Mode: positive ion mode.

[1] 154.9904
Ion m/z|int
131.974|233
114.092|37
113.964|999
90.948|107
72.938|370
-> Reads as inorganic or metal-containing ion. Retention time: 36 s.

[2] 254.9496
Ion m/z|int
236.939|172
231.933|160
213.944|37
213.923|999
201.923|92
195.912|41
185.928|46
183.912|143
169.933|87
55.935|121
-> Reads as inorganic or metal-containing ion. Retention time: 37 s.

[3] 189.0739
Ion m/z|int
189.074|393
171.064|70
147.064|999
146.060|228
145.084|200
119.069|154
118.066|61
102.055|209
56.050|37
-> Reads as siloxane background ion. Retention time: 43 s.

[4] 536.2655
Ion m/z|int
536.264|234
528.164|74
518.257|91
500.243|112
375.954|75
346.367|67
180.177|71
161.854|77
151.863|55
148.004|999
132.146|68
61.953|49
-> Ion formula C26H43NNaO7S+; adduct and structure open. A better scan would help confirm this. Retention time: 368 s.
Candidates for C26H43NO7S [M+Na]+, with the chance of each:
  CC(C=CC(=O)NCCS(=O)(=O)O)C1CCC2C3C(O)C(O)C4CC(O)CCC4(C)C3CCC12C: 0.07
  7-oxo-taurodeoxycholate, CC(CCC(=O)NCCS(=O)(=O)O)C1CCC2C3C(=O)CC4CC(O)CCC4(C)C3CC(O)C12C: 0.04
  CC(CCC(=O)NCCS(=O)(=O)O)C1CCC2C3C(O)CC4CC(O)CCC4(C)C3CC(=O)C12C: 0.03
  something else: 0.86

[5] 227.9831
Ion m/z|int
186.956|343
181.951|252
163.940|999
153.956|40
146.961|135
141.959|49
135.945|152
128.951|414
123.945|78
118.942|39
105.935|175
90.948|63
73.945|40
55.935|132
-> Reads as inorganic or metal-containing ion. Retention time: 369 s.

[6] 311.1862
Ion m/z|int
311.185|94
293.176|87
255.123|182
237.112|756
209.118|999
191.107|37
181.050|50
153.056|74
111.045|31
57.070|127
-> Ion C17H27O5+, likely [M+H]+ of C17H26O5; structure open. Retention time: 437 s.
Annotated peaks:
  57.070: C4H9+
  153.056: C8H9O3+
  181.050: C9H9O4+
  209.118: C12H17O3+
  237.112: C13H17O4+ loss of C4H10O
  255.123: C13H19O5+ loss of C4H8
  293.176: C17H25O4+ loss of H2O
  311.185: precursor

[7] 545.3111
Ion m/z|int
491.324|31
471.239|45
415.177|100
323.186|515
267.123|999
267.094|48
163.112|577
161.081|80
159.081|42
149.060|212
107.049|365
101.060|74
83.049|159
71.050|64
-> [M+H]+ of C31H44O8, probably CC(C)(C)c1cc(CCC(=O)OCC(CO)(CO)COC(=O)CCc2ccc(O)c(C(C)(C)C)c2)ccc1O. Retention time: 609 s.
Annotated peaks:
  71.050: C4H7O+
  83.049: C5H7O+
  101.060: C5H9O2+
  107.049: C7H7O+ hydroxybenzyl
  149.060: C9H9O2+
  159.081: C11H11O+
  161.081: C7H13O4+
  163.112: C11H15O+ from *Cc1ccc(O)c(C(C)(C)C)c1
  267.123: C14H19O5+
  323.186: C18H27O5+ from *CC(CO)(CO)COC(=O)CCc1ccc(O)c(C(C)(C)C)c1
  415.177: C23H27O7+
  471.239: C27H35O7+ loss of C4H10O
Candidates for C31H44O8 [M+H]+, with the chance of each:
  CC(C)(C)c1cc(CCC(=O)OCC(CO)(CO)COC(=O)CCc2ccc(O)c(C(C)(C)C)c2)ccc1O: 0.72
  something else: 0.28

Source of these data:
Organism or sample type: Mus musculus
Acquired on: Q Exactive
Preparation in this study: Microflow LC on a Q Exactive.
Study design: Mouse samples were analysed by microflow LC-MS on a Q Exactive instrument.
Method: microflow LC, Q Exactive
Dataset: 07192021 samples QE data
Tags: mouse
